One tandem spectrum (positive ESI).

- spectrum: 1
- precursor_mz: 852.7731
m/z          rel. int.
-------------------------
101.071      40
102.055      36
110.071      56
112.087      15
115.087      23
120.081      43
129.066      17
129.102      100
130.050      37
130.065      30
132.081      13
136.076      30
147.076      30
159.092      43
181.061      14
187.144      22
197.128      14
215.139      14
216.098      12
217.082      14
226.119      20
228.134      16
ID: No annotation. Retention time: 1738 s.

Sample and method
Sample origin: Mus musculus
Acquired on: Orbitrap ID-X
Preparation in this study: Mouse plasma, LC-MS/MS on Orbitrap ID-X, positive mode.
Method: positive mode, Orbitrap ID-X
Material: plasma
Data set: Snake Metabolomics bothrops Daboia
